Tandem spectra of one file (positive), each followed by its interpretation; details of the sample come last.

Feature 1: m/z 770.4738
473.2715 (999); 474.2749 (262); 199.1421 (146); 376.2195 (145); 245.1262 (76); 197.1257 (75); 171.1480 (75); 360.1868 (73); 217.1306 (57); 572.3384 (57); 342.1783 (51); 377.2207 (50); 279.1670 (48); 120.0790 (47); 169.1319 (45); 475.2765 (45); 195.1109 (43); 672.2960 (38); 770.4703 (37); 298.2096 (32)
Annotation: C40H64N7O8+; most likely C40H63N7O8 as [M+H]+. No structure assigned. Class: Polypeptides. This scan alone may not settle the call. Retention 4.3 min.
Chance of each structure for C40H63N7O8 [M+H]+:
  CC(C)CC(NC(=O)C(Cc1ccccc1)NC(=O)C1CCCN1C(=O)C1CCCN1C(=O)C(NC(=O)C(NC(=O)C(N)C(C)C)C(C)C)C(C)C)C(=O)O (in silico) 13%
  none of these 87%
Peaks:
  279.1670 = C10H23N4O5+
  217.1306 = C8H17N4O3+
  197.1257 = C5H17N4O4+

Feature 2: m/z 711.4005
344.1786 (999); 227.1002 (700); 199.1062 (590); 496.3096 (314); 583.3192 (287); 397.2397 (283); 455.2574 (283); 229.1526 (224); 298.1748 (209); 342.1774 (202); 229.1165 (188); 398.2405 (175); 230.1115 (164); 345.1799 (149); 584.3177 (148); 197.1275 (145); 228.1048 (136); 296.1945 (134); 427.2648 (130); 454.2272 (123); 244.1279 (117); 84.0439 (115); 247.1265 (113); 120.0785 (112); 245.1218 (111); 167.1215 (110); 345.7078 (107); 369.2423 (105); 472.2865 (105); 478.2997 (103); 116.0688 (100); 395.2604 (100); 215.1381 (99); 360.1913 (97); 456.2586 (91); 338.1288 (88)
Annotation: Small ions: 116.0688 C5H10NO2+. Retention 4.4 min.

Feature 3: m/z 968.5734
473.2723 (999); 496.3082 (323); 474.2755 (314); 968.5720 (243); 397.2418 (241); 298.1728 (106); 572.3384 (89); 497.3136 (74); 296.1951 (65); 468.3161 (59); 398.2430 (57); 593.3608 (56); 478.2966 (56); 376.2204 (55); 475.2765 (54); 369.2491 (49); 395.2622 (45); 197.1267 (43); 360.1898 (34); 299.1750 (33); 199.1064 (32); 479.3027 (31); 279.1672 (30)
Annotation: C49H78N9O11+; most likely C49H77N9O11 as [M+H]+. No structure assigned. This scan alone may not settle the call. Retention 4.4 min.
Chance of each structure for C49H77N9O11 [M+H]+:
  CC(C)CC(NC(=O)C(Cc1ccccc1)NC(=O)C1CCCN1C(=O)C1CCCN1C(=O)C(NC(=O)C(NC(=O)C(NC(=O)C1CCCN1C(=O)C(N)C(C)O)C(C)C)C(C)C)C(C)C)C(=O)O 28%
  none of these 72%

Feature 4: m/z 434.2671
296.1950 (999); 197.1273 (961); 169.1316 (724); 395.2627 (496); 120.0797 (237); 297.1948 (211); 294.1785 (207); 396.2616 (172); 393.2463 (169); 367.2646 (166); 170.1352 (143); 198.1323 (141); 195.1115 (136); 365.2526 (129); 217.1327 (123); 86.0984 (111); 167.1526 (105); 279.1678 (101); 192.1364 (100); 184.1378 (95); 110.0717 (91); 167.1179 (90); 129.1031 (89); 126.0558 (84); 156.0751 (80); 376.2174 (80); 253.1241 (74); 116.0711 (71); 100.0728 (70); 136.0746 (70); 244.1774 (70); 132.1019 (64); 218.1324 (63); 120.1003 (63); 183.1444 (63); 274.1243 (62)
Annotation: Small ions: 120.1003 C5H14NO2+, 116.0711 C5H10NO2+, 86.0984 C5H12N+. Retention 4.4 min.

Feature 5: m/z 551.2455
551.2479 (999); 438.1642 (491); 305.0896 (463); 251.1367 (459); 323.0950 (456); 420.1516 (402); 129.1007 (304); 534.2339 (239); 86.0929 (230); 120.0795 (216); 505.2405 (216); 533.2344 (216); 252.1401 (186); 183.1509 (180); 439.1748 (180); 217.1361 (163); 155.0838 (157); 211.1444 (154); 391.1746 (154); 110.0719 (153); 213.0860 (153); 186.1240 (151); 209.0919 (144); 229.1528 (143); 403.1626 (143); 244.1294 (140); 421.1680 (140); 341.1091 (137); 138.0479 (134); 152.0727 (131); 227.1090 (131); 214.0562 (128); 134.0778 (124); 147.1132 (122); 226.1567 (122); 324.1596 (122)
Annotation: C27H36N4NaO7+; most likely C27H36N4O7 as [M+Na]+. No structure assigned. This scan alone may not settle the call. Retention 4.5 min.
Peaks:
  551.2479 = C27H36N4NaO7+ precursor
  533.2344 = C27H34N4NaO6+
  505.2405 = C26H34N4NaO5+
  420.1516 = C21H23N3NaO5+
  217.1361 = C13H17N2O+
  183.1509 = C10H19N2O+
  129.1007 = C6H13N2O+
  110.0719 = C5H8N3+

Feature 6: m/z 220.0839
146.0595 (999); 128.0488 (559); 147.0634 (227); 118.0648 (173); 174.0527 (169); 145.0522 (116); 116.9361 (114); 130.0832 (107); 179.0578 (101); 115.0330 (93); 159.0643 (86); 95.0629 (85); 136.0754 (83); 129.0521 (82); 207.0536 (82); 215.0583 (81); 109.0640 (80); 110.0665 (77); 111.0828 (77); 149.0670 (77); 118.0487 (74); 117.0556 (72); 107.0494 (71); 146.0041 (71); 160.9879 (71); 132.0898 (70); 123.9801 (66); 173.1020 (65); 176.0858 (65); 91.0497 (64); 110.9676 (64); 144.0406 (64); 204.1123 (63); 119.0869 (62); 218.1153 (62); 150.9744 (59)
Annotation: Neutral losses: C2H5NO2 to 145.0522. Retention 4.5 min.

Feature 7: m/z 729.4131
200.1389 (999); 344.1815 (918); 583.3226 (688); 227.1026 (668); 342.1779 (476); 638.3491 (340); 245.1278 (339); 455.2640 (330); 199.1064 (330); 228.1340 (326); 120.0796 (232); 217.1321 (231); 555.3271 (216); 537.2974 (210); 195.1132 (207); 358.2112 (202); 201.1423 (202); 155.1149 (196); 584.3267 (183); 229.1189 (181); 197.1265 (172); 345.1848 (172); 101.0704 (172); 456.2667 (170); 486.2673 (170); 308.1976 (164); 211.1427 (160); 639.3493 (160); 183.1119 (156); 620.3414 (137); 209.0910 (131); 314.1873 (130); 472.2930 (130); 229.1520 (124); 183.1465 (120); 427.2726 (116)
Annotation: Neutral losses: C3H9NO2 to 638.3491. Small ions: 101.0704 C4H9N2O+. Retention 4.6 min.

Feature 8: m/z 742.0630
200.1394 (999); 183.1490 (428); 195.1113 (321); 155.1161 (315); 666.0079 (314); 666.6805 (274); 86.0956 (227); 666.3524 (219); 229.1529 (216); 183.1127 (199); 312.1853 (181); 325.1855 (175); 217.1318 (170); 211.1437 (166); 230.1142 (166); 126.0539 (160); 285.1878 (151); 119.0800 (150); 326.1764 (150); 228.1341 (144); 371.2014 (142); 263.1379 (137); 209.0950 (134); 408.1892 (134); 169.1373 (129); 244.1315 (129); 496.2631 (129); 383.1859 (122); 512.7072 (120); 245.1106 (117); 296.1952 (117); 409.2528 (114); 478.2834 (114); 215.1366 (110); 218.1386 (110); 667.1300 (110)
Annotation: Small ions: 119.0800 C4H11N2O2+, 86.0956 C5H12N+. Commonly read as 86.0956 (leucine or isoleucine immonium), though other structures fit. Retention 4.6 min.

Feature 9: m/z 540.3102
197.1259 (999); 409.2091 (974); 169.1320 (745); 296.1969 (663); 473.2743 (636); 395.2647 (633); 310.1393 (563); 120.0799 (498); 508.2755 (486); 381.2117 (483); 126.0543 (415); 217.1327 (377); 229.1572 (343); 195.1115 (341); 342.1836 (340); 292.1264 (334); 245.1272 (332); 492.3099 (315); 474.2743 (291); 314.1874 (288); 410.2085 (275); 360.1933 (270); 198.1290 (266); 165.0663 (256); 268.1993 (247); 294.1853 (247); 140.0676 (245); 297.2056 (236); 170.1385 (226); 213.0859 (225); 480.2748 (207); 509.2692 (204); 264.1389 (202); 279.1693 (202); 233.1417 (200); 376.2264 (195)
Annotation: Neutral losses: CH5N to 509.2692, CH4S to 492.3099. Retention 4.7 min.

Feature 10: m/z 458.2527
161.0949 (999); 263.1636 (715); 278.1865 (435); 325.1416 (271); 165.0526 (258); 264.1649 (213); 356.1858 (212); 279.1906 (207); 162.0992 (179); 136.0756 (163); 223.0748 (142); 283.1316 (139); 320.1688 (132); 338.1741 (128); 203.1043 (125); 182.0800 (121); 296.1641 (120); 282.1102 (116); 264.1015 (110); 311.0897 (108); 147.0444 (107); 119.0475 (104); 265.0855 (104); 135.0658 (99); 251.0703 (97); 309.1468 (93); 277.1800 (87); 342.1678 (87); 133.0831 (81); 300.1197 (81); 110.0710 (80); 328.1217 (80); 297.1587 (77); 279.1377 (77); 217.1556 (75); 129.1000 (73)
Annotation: Best ion formula, uncertain: C26H36NO6+. Retention 4.7 min.
Peaks:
  356.1858 = C21H26NO4+
  342.1678 = C20H24NO4+
  338.1741 = C21H24NO3+
  328.1217 = C18H18NO5+
  325.1416 = C20H21O4+
  309.1468 = C20H21O3+
  296.1641 = C19H22NO2+
  283.1316 = C18H19O3+
  279.1377 = C19H19O2+
  277.1800 = C17H25O3+
  263.1636 = C16H23O3+
  251.0703 = C16H11O3+
  223.0748 = C15H11O2+
  182.0800 = C9H12NO3+
  161.0949 = C11H13O+
  147.0444 = C9H7O2+
  136.0756 = C8H10NO+
  135.0658 = C5H11O4+
  119.0475 = C8H7O+

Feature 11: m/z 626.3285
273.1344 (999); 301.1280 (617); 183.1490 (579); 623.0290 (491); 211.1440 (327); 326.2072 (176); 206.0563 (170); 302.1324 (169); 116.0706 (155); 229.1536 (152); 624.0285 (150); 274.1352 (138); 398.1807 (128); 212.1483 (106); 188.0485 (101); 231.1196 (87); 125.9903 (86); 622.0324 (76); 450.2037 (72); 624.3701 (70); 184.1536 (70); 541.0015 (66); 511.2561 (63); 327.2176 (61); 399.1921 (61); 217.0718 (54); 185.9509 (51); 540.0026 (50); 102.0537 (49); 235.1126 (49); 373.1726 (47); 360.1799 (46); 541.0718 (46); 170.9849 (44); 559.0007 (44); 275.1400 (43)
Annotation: C31H44N7O7+; most likely C31H43N7O7 as [M+H]+. No structure assigned. Retention 4.7 min.
Peaks:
  511.2561 = C27H35N4O6+
  229.1536 = C11H21N2O3+
  211.1440 = C11H19N2O2+
  206.0563 = C9H8N3O3+
  183.1490 = C10H19N2O+
  116.0706 = C5H10NO2+

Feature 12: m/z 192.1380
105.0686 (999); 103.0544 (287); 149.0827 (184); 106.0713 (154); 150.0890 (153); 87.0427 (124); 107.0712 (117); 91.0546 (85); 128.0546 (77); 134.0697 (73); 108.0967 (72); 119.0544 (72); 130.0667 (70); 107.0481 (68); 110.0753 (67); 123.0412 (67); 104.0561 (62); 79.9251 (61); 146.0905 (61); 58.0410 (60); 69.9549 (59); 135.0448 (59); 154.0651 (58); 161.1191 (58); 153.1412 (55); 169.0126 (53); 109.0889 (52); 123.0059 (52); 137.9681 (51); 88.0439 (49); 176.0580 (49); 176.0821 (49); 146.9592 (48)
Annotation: C12H18NO+; most likely C12H17NO as [M+H]+. No structure assigned. Retention 4.8 min.
Peaks:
  130.0667 = C9H8N+
  107.0481 = C7H7O+
  105.0686 = C8H9+
  103.0544 = C8H7+
  91.0546 = C7H7+

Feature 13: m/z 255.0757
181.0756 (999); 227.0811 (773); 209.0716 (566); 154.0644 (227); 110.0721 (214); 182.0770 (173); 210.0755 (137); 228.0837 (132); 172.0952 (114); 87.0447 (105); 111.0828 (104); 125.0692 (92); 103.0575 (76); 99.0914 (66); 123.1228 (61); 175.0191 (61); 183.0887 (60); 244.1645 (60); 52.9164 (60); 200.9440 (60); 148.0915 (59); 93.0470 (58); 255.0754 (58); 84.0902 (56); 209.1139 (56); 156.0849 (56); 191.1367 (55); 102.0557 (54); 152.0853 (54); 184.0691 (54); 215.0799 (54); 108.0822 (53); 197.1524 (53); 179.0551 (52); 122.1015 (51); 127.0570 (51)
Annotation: C14H11N2O3+; most likely C14H10N2O3 as [M+H]+. No structure assigned. Retention 4.8 min.
Peaks:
  255.0754 = C14H11N2O3+ precursor
  227.0811 = C13H11N2O2+
  209.0716 = C13H9N2O+
  181.0756 = C12H9N2+
  154.0644 = C11H8N+

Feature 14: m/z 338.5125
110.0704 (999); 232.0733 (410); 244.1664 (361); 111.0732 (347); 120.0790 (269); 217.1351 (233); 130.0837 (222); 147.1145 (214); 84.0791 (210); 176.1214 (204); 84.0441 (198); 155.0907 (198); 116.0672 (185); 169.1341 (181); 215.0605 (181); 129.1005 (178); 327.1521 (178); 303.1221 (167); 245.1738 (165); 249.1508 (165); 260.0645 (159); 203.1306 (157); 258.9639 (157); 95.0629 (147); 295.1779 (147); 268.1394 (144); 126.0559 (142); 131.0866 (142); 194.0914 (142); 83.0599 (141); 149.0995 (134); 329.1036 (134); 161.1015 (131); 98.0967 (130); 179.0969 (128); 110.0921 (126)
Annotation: Small ions: 98.0967 C6H12N+, 84.0791 C5H10N+. Commonly read as 84.0791 (lysine or pipecolate immonium), though other structures fit. Retention 4.8 min.

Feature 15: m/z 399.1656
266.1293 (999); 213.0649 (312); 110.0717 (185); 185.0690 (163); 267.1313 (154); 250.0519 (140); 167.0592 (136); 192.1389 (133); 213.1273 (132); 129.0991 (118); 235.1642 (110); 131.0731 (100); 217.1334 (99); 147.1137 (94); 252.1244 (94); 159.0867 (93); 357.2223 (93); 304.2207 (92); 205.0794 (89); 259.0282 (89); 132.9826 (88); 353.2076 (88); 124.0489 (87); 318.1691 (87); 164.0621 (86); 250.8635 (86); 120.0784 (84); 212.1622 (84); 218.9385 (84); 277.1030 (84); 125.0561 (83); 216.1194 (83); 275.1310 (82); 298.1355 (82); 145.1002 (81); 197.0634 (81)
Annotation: C20H23N4O5+; most likely C20H22N4O5 as [M+H]+. No structure assigned. This scan alone may not settle the call. Retention 5.0 min.
Chance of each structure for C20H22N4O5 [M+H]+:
  CC(C)C(NC(=O)c1cc2c(cn1)[nH]c1ccccc12)C(=O)NC(CO)C(=O)O (in silico) 18%
  none of these 82%
Peaks:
  266.1293 = C16H16N3O+
  252.1244 = C13H18NO4+
  250.0519 = C15H8NO3+
  217.1334 = C13H17N2O+
  213.1273 = C15H17O+
  213.0649 = C12H9N2O2+
  192.1389 = C12H18NO+
  167.0592 = C11H7N2+
  159.0867 = C5H11N4O2+
  147.1137 = C6H15N2O2+
  145.1002 = C11H13+
  125.0561 = C2H9N2O4+
  124.0489 = C5H6N3O+
  110.0717 = C5H8N3+

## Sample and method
Source given for the study: environmental samples
Instrument: maXis
Preparation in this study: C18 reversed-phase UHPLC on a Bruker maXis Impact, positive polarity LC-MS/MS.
Material: bacterial isolate
Setting: cave
Dataset: Cave Bacteria Metabolic Profiling
MassIVE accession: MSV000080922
